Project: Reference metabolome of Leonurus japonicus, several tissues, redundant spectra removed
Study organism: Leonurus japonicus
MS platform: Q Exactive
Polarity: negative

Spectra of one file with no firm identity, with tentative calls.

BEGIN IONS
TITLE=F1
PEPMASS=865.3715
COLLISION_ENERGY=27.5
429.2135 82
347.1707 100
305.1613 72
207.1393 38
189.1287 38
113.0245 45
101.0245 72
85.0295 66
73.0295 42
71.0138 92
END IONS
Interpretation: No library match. No formula scored well. Fragments with one fitting formula: 113.0245 C5H5O3-, 101.0245 C4H5O3-, 85.0295 C4H5O2-, 73.0295 C3H5O2-, 71.0138 C3H3O2-. Possible markers: 113.0245 (hexuronic acid or hexose fragment).

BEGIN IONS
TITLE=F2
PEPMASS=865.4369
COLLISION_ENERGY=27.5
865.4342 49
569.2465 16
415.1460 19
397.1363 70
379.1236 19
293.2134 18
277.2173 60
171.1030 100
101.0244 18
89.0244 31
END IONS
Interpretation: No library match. No formula scored well. Fragments with one fitting formula: 171.1030 C9H15O3-, 101.0244 C4H5O3-, 89.0244 C3H5O3-. Possible markers: 89.0244 (lactate).

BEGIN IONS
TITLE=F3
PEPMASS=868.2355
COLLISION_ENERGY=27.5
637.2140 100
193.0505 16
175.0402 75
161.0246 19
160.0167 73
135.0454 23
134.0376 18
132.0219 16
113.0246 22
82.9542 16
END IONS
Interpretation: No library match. No formula scored well. Fragments with one fitting formula: 113.0246 C5H5O3-. Possible markers: 113.0246 (hexuronic acid or hexose fragment).

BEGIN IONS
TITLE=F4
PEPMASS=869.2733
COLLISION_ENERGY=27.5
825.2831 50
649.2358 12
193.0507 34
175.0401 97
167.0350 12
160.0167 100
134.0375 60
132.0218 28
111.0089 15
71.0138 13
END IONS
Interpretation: Ion C39H49O22-, likely [M-H]- of C39H50O22; structure open. Confidence 0.80.
Peak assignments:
- 825.2831 C38H49O20- (loss of CO2)
- 649.2358 C28H41O17-
- 193.0507 C10H9O4-
- 175.0401 C10H7O3-
- 167.0350 C8H7O4-
- 134.0375 C8H6O2-•
- 111.0089 C5H3O3-
- 71.0138 C3H3O2-

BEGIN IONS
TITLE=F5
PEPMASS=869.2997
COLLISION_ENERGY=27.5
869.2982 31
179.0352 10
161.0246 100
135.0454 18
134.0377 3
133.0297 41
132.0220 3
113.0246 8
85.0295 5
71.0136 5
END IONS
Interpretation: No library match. No formula scored well. Fragments with one fitting formula: 113.0246 C5H5O3-, 85.0295 C4H5O2-.

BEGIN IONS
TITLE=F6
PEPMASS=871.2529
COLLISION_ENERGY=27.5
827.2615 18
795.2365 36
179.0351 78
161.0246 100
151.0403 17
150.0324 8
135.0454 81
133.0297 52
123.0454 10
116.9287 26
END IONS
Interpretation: Ion formula probably C38H47O23-. Confidence 0.84.
Peak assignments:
- 827.2615 C37H47O21- (loss of CO2)
- 795.2365 C36H43O20- (loss of C2H4O3)
- 179.0351 C9H7O4-
- 161.0246 C9H5O3-
- 151.0403 C8H7O3-
- 135.0454 C8H7O2-
- 133.0297 C8H5O2-
- 123.0454 C7H7O2-

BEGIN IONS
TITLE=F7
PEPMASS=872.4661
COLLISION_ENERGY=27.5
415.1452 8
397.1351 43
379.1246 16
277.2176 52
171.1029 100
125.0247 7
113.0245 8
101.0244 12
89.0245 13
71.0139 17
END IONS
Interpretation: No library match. No formula scored well. Fragments with one fitting formula: 171.1029 C9H15O3-, 125.0247 C6H5O3-, 113.0245 C5H5O3-, 101.0244 C4H5O3-, 89.0245 C3H5O3-, 71.0139 C3H3O2-.

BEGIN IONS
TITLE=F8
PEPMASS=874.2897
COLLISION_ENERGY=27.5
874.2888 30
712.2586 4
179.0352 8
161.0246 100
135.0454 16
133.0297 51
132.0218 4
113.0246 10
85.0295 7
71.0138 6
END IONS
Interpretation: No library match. No formula scored well. Fragments with one fitting formula: 113.0246 C5H5O3-, 85.0295 C4H5O2-, 71.0138 C3H3O2-.

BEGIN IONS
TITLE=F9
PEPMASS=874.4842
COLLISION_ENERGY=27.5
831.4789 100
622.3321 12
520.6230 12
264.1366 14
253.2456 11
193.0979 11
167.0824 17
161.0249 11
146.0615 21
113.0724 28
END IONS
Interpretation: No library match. No formula scored well. Losses from the precursor: HNCO to 831.4789. Fragments with one fitting formula: 113.0724 C5H9N2O-.

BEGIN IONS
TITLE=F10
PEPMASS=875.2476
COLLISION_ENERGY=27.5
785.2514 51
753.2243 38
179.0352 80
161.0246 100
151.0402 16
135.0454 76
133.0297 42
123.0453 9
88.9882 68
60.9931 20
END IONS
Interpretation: Ion formula probably C37H47O24-. Confidence 0.84.
Peak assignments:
- 785.2514 C35H45O20- (loss of C2H2O4)
- 753.2243 C34H41O19-
- 179.0352 C9H7O4-
- 161.0246 C9H5O3-
- 151.0402 C8H7O3-
- 135.0454 C8H7O2-
- 133.0297 C8H5O2-
- 123.0453 C7H7O2-
- 88.9882 C2HO4-
- 60.9931 CHO3-

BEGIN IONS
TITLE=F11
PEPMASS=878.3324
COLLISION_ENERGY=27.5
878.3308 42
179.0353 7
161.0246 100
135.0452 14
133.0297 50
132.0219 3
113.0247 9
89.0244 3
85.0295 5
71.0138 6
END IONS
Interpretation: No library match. No formula scored well. Fragments with one fitting formula: 113.0247 C5H5O3-, 85.0295 C4H5O2-, 71.0138 C3H3O2-.

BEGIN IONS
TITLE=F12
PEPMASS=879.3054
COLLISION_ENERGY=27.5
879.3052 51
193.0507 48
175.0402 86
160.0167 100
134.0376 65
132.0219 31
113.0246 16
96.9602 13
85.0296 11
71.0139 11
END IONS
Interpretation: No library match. No formula scored well. Fragments with one fitting formula: 113.0246 C5H5O3-, 85.0296 C4H5O2-, 71.0139 C3H3O2-. Possible markers: 113.0246 (hexuronic acid or hexose fragment).

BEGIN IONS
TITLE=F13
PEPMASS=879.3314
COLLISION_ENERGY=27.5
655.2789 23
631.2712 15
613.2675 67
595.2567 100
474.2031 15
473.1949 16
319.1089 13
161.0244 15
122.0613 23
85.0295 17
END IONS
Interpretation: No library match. No formula scored well. Fragments with one fitting formula: 122.0613 C7H8NO-, 85.0295 C4H5O2-.

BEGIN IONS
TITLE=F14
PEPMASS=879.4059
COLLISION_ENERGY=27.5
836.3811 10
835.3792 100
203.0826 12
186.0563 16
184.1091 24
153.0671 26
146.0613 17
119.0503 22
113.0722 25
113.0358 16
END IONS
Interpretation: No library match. No formula scored well. Fragments with one fitting formula: 153.0671 C7H9N2O2-, 113.0722 C5H9N2O-, 113.0358 C4H5N2O2-.

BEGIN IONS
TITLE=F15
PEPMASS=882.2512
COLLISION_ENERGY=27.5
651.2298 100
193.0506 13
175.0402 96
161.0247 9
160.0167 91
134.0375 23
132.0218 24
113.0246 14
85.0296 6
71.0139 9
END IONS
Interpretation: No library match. No formula scored well. Fragments with one fitting formula: 113.0246 C5H5O3-, 85.0296 C4H5O2-, 71.0139 C3H3O2-.

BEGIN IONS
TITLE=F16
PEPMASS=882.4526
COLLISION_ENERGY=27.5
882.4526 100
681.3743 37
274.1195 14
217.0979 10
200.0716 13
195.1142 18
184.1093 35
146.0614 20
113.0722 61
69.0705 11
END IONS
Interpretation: Ion formula probably C46H60N9O9-. Confidence 0.81.
Peak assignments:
- 882.4526 C46H60N9O9- (precursor)
- 681.3743 C34H49N8O7-
- 274.1195 C14H16N3O3-
- 217.0979 C12H13N2O2-
- 200.0716 C12H10NO2-
- 195.1142 C10H15N2O2-
- 184.1093 C8H14N3O2-
- 146.0614 C9H8NO-
- 113.0722 C5H9N2O-
- 69.0705 C5H9-

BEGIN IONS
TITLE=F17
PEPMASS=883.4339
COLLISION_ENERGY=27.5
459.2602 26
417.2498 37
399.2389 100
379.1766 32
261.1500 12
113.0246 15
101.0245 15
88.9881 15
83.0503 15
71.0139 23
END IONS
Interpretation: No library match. No formula scored well. Fragments with one fitting formula: 113.0246 C5H5O3-, 101.0245 C4H5O3-, 83.0503 C5H7O-, 71.0139 C3H3O2-.

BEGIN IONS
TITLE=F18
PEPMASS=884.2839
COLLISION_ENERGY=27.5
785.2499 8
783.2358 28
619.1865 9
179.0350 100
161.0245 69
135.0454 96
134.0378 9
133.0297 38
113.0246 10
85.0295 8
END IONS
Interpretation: Ion formula probably C39H50NO22-. Confidence 0.67.
Peak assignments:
- 785.2499 C35H45O20- (loss of C4H5NO2)
- 783.2358 C35H43O20-
- 179.0350 C9H7O4-
- 161.0245 C9H5O3-
- 135.0454 C8H7O2-
- 133.0297 C8H5O2-
- 113.0246 C5H5O3-
- 85.0295 C4H5O2-

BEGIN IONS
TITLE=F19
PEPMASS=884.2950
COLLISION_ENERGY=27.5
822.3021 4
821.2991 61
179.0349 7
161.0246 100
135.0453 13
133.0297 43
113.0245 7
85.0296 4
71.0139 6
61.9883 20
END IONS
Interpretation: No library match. No formula scored well. Fragments with one fitting formula: 113.0245 C5H5O3-, 71.0139 C3H3O2-.

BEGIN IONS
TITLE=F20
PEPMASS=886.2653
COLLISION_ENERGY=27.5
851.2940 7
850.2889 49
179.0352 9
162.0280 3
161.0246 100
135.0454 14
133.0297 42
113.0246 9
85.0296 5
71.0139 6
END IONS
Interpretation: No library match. No formula scored well. Losses from the precursor: HCl to 850.2889. Fragments with one fitting formula: 113.0246 C5H5O3-, 71.0139 C3H3O2-.

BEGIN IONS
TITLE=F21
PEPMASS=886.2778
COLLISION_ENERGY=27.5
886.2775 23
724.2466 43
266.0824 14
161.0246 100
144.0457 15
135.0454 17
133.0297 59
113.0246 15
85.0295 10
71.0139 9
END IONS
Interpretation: Ion formula probably C42H48NO20-. Confidence 0.68.
Peak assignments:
- 886.2775 C42H48NO20- (precursor)
- 724.2466 C33H42NO17-
- 266.0824 C16H12NO3-
- 161.0246 C9H5O3-
- 144.0457 C9H6NO-
- 135.0454 C8H7O2-
- 133.0297 C8H5O2-
- 113.0246 C5H5O3-
- 85.0295 C4H5O2-
- 71.0139 C3H3O2-

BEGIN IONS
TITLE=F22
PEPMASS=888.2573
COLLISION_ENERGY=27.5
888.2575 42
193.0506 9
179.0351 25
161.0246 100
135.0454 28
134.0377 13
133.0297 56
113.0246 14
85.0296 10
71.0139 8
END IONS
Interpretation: Ion formula probably C41H46NO21-. Confidence 0.81.
Peak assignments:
- 888.2575 C41H46NO21- (precursor)
- 193.0506 C10H9O4-
- 179.0351 C9H7O4-
- 161.0246 C9H5O3-
- 135.0454 C8H7O2-
- 134.0377 C8H6O2-•
- 133.0297 C8H5O2-
- 113.0246 C5H5O3-
- 85.0296 C4H5O2-
- 71.0139 C3H3O2-

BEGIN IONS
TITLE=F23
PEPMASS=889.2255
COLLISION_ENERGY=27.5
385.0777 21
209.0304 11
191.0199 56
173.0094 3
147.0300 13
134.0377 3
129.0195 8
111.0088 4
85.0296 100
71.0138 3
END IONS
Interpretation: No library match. No formula scored well. Fragments with one fitting formula: 147.0300 C5H7O5-, 129.0195 C5H5O4-, 85.0296 C4H5O2-.

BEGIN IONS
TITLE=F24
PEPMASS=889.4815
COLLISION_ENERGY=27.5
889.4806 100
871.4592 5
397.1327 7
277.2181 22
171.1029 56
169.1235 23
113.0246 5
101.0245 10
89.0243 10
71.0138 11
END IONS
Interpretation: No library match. No formula scored well. Fragments with one fitting formula: 171.1029 C9H15O3-, 169.1235 C10H17O2-, 113.0246 C5H5O3-, 101.0245 C4H5O3-, 89.0243 C3H5O3-, 71.0138 C3H3O2-. Possible markers: 89.0243 (lactate).

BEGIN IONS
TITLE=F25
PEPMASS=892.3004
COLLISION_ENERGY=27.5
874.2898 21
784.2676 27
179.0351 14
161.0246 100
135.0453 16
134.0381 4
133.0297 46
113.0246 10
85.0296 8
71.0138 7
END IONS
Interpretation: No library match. No formula scored well. Losses from the precursor: H2O to 874.2898. Fragments with one fitting formula: 113.0246 C5H5O3-, 85.0296 C4H5O2-, 71.0138 C3H3O2-.

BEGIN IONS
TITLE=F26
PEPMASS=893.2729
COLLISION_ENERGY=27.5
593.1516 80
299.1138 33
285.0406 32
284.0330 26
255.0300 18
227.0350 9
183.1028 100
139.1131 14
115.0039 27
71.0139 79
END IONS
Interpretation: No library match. No formula scored well. Fragments with one fitting formula: 139.1131 C9H15O-, 115.0039 C4H3O4-, 71.0139 C3H3O2-.

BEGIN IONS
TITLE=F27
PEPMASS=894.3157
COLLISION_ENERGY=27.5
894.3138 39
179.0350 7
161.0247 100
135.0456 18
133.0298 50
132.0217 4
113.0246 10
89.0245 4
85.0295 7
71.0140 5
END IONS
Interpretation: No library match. No formula scored well. Fragments with one fitting formula: 113.0246 C5H5O3-, 85.0295 C4H5O2-.

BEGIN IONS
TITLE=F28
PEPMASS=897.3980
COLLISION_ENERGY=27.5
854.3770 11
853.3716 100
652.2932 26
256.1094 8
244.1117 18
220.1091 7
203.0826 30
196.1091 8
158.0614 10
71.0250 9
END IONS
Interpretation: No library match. No formula scored well. Fragments with one fitting formula: 71.0250 C2H3N2O-.

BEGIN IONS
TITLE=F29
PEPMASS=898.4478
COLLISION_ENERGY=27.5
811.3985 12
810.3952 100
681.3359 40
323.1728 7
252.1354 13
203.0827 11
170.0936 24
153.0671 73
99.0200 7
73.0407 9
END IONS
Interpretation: Ion formula probably C46H60N9O10-. Confidence 0.51.
Peak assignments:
- 810.3952 C42H52N9O8- (loss of C4H8O2)
- 252.1354 C12H18N3O3-
- 203.0827 C11H11N2O2-
- 170.0936 C7H12N3O2-
- 153.0671 C7H9N2O2-
- 99.0200 C3H3N2O2-
- 73.0407 C2H5N2O-

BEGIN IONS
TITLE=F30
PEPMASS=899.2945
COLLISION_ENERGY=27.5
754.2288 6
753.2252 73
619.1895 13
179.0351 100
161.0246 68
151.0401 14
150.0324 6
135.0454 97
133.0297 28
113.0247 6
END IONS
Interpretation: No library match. No formula scored well. Fragments with one fitting formula: 113.0247 C5H5O3-.

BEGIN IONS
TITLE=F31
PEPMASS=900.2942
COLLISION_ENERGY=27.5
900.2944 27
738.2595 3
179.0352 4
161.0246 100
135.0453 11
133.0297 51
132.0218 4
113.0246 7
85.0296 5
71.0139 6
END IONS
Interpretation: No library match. No formula scored well. Fragments with one fitting formula: 113.0246 C5H5O3-, 71.0139 C3H3O2-.

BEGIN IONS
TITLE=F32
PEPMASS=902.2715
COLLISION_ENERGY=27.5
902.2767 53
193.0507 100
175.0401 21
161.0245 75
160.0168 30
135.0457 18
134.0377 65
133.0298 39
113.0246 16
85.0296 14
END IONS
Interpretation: Ion formula probably C42H48NO21-. Confidence 0.58.
Peak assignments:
- 902.2767 C42H48NO21- (precursor)
- 193.0507 C10H9O4-
- 175.0401 C10H7O3-
- 161.0245 C9H5O3-
- 135.0457 C8H7O2-
- 134.0377 C8H6O2-•
- 133.0298 C8H5O2-
- 113.0246 C5H5O3-
- 85.0296 C4H5O2-

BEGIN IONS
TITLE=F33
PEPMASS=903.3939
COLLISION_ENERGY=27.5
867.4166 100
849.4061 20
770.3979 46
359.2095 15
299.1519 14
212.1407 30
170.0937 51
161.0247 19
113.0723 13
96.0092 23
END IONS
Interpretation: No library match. No formula scored well. Losses from the precursor: HCl to 867.4166. Fragments with one fitting formula: 170.0937 C7H12N3O2-, 113.0723 C5H9N2O-, 96.0092 C4H2NO2-.

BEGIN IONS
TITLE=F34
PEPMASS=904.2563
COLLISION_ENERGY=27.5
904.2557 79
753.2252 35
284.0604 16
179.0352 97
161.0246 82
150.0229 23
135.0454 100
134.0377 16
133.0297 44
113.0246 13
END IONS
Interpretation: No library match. No formula scored well. Fragments with one fitting formula: 113.0246 C5H5O3-.
